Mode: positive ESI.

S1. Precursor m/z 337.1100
[253.0852,0.17] "C16H13O3+ (loss of C4H4O2)"
[273.0928,0.12] "C19H13O2+ (loss of CH2O2 + H2O)"
[276.0798,0.14]
[291.1021,0.43] "C19H15O3+ (loss of CH2O2)"
[293.1170,0.19] "C19H17O3+ (loss of CO2)"
[294.1129,0.16]
[295.1003,0.34]
[296.1040,0.16]
[319.0985,1.00] "C20H15O4+ (loss of H2O)"
[320.1020,0.21]
Best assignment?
Likely COc1cccc2c1C(=O)c1ccc3c(c1C2=O)C(=O)CC(C)(O)C3 (C20H16O5, [M+H]+). Class: Angucyclines. Confidence 0.83. Observed at 2.6 min.
Possible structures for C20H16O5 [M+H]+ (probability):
COc1cccc2c1C(=O)c1ccc3c(c1C2=O)C(=O)CC(C)(O)C3: 0.83
other: 0.17

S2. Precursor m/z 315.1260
[215.0666,0.18]
[225.0547,0.34] "C14H9O3+ (loss of C4H10O2)"
[241.0853,0.31] "C15H13O3+ (loss of C3H6O2)"
[243.0667,1.00] "C14H11O4+ (loss of C4H8O)"
[244.0659,0.22]
[256.1119,0.15]
[271.0777,0.31]
[291.1041,0.21]
[299.0948,0.21] "C17H15O5+ (loss of CH4)"
[303.1066,0.23]
What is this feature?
Ion formula probably C18H19O5+. Confidence 0.56. Observed at 3.2 min.

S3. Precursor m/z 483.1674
[271.0761,0.15] "C19H11O2+"
[275.1061,0.10] "C19H15O2+"
[303.1035,1.00] "C20H15O3+ (loss of C6H12O6)"
[304.1020,0.20]
[306.0893,0.10]
[317.0829,0.10]
[319.0968,0.52] "C20H15O4+ (loss of C6H12O5)"
[320.1031,0.18]
[321.1122,0.24] "C20H17O4+ (loss of C6H10O5)"
[322.1158,0.07]
What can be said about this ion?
Ion formula probably C26H27O9+. Confidence 0.62. Observed at 2.6 min.

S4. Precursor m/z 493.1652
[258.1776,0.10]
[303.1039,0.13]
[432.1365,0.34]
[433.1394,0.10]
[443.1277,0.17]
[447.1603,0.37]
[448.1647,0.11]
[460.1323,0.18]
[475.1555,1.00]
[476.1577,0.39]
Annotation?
Ranked ion formulas (unconfirmed): C23H29N2O8S+ 0.25. Precursor loses H2O to 475.1555, CH2O2 to 447.1603. Observed at 3.6 min.

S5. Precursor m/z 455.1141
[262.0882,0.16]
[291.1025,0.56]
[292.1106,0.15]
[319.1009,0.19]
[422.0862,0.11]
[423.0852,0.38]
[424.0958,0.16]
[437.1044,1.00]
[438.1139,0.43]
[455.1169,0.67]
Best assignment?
Ranked ion formulas (unconfirmed): C19H23N2O9S+ 0.45. Precursor loses H2O to 437.1044, CH4O to 423.0852. Observed at 3.7 min.

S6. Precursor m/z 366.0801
[281.0489,0.09]
[293.0643,0.08] "C18H13O2S+ (loss of C2H3NO2)"
[305.0511,0.08]
[320.0735,0.31] "C19H14NO2S+ (loss of CH2O2)"
[321.0681,0.09]
[324.0697,1.00] "C18H14NO3S+ (loss of C2H2O)"
[325.0717,0.17]
[348.0705,0.78] "C20H14NO3S+ (loss of H2O)"
[349.0740,0.18]
[366.0808,0.34] "precursor"
Annotation?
Ion C20H16NO4S+, likely [M+H]+ of C20H15NO4S; structure open. Confidence 0.89. Observed at 2.7 min.

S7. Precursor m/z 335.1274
[274.0961,0.50]
[285.0907,0.60] "C20H13O2+ (loss of CH6O2)"
[288.0793,0.58]
[289.1113,0.48]
[291.1041,0.44] "C19H15O3+ (loss of C2H4O)"
[292.0786,0.53]
[303.0985,0.59] "C20H15O3+ (loss of CH4O)"
[304.1245,0.59]
[317.1163,1.00] "C21H17O3+ (loss of H2O)"
[319.0981,0.78] "C20H15O4+ (loss of CH4)"
Identity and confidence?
Ion formula probably C21H19O4+. A better scan would help confirm this. Confidence 0.87. Observed at 3.6 min.

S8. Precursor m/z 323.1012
[206.0808,0.09]
[207.0850,0.07]
[235.0827,0.07]
[263.0832,1.00] "C16H11N2O2+ (loss of C2H4O2)"
[264.0856,0.17]
[281.0952,0.13] "C16H13N2O3+ (loss of C2H2O)"
[287.0729,0.09]
[303.0811,0.13]
[305.0826,0.17]
[309.0867,0.08] "C17H13N2O4+ (loss of CH2)"
Annotation?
Tentatively COC(=O)c1cc2c([nH]c3ccccc32)c(-c2ccc(CO)o2)n1 (C18H14N2O4, [M+H]+). A better scan would help confirm this. Confidence 0.52. Observed at 3.2 min.
Possible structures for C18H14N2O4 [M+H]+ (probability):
COC(=O)c1cc2c([nH]c3ccccc32)c(-c2ccc(CO)o2)n1: 0.52
other: 0.48

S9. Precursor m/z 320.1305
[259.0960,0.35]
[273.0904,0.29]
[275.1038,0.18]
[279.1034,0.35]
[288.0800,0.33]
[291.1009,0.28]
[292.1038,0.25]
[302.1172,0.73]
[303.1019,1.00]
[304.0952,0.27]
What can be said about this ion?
Ranked ion formulas (unconfirmed): C20H18NO3+ 0.83; C12H22N3O5S+ 0.11. Top candidate: [M+H]+ of C20H17NO3. Assuming C20H18NO3+: assigned ions: 304.0952 C19H14NO3+, 303.1019 C20H15O3+, 302.1172 C20H16NO2+, 291.1009 C19H15O3+, 279.1034 C18H15O3+, 275.1038 C19H15O2+, 273.0904 C19H13O2+. Precursor loses NH3 to 303.1019, H2O to 302.1172. Observed at 3.1 min.

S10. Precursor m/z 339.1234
[239.0702,0.18] "C15H11O3+ (loss of C5H8O2)"
[261.0923,0.21] "C18H13O2+ (loss of C2H6O3)"
[277.0859,1.00] "C18H13O3+ (loss of C2H6O2)"
[278.0911,0.38]
[279.0999,0.31] "C18H15O3+ (loss of C2H4O2)"
[291.0975,0.75]
[293.1152,0.71] "C19H17O3+ (loss of CH2O2)"
[296.1063,0.26]
[305.0835,0.39] "C19H13O4+ (loss of CH6O)"
[319.0975,0.30]
What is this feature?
Ion C20H19O5+, likely [M+H]+ of C20H18O5; structure open. Confidence 0.82. Observed at 3.2 min.

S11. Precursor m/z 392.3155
[201.1644,0.18] "C15H21+ (loss of C9H21NO3)"
[215.1767,0.24]
[229.1627,0.25]
[291.1014,0.20]
[303.1021,0.51]
[321.2592,0.47] "C24H33+ (loss of H9NO3)"
[339.2707,1.00] "C24H35O+ (loss of 2 H2O + NH3)"
[340.2733,0.28]
[356.2966,0.98] "C24H38NO+ (loss of 2 H2O)"
[357.2958,0.33]
Identity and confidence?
Ion formula probably C24H42NO3+. Confidence 0.70. Observed at 3.5 min.
Possible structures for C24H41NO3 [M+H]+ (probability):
CC(CCC(N)=O)C1CCC2C3CCC4CC(O)CCC4(C)C3CC(O)C12C: 0.33
CC(CCC(N)=O)C1CCC2C3C(O)CC4CC(O)CCC4(C)C3CCC12C: 0.05
other: 0.62

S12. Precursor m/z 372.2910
[159.1170,0.23] "C12H15+"
[199.1476,0.25] "C15H19+ (loss of C9H19NO2)"
[209.1303,0.43]
[213.1631,0.27] "C16H21+ (loss of C8H17NO2)"
[227.1541,0.40]
[319.2441,0.73] "C24H31+ (loss of 2 H2O + NH3)"
[337.2550,0.98] "C24H33O+ (loss of H2O + NH3)"
[338.2594,0.35]
[354.2804,1.00] "C24H36NO+ (loss of H2O)"
[355.2763,0.31]
Best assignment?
[M+H-2H2O]+ of C24H41NO4; a weak lead is CC(CCC(N)=O)C1CCC2C3C(O)CC4CC(O)CCC4(C)C3CC(O)C12C or something close to it. Class: Steroids and steroid derivatives. Confidence 0.52. Observed at 3.0 min.
Possible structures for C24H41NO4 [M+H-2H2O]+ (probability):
CC(CCC(N)=O)C1CCC2C3C(O)CC4CC(O)CCC4(C)C3CC(O)C12C: 0.38
other: 0.62

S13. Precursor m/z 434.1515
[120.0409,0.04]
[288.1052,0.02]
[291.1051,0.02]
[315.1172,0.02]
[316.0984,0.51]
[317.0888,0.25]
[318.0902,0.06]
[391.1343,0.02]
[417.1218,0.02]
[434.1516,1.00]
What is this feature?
Ranked ion formulas (unconfirmed): C27H20N3O3+ 0.41. Observed at 3.2 min.

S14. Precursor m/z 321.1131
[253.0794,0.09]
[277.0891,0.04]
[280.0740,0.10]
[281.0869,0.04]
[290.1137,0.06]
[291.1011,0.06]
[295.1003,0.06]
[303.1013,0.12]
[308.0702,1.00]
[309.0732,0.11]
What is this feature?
Composition C20H17O4+; not identified further. Some main peaks are unassigned, so the spectrum may be mixed. Observed at 3.6 min.

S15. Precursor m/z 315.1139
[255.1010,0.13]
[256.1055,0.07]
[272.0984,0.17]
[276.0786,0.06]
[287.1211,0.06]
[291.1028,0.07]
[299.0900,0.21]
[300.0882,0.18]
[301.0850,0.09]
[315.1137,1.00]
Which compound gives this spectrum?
Ion formula probably C20H15N2O2+. A better scan would help confirm this. Observed at 3.2 min.

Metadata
Species: Streptomyces sp. QL37
Instrument: microTOF LC
Preparation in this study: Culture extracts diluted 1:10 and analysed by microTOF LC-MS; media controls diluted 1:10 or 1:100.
This injection: medium: R5 medium; genotype: overexpression of lugOIV under ermE promoter
Study: Streptomyces species QL37 standards
